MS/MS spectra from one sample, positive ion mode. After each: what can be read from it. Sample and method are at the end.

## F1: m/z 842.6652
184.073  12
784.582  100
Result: Ion C48H93NO8P+, likely [M+H]+ of C48H92NO8P; structure open. Likely class: Glycerophospholipids. (p = 0.88). Retention 394 s.
Peak formulas, by exact mass: m/z 184.073 C5H15NO4P+ | m/z 784.582 C44H83NO8P+ (C4H10 lost)

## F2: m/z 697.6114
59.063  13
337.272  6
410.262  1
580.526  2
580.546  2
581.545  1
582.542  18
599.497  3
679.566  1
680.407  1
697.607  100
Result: Best ion formula, uncertain: C41H81N2O6+. This ion alone may not settle the call. (p = 0.61). Retention 441 s.
Peak formulas, by exact mass: m/z 337.272 C21H37O3+ | m/z 580.546 C40H70NO+ | m/z 582.542 C36H72NO4+ | m/z 599.497 C34H67N2O6+ (C7H14 lost) | m/z 697.607 precursor

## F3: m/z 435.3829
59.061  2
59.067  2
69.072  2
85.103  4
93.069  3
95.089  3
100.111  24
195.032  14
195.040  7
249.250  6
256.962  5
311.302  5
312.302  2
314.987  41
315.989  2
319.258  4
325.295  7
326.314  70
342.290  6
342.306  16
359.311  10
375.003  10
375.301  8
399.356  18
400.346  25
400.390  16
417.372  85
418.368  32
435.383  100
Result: Best ion formula, uncertain: C28H51O3+. Retention 245 s.

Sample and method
Organism: Homo sapiens
Study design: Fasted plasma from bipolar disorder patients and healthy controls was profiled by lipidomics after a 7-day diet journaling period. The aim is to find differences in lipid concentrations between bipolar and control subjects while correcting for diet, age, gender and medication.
Material: fasted plasma
Method: positive mode QTOF
Clinical group: healthy control
Title: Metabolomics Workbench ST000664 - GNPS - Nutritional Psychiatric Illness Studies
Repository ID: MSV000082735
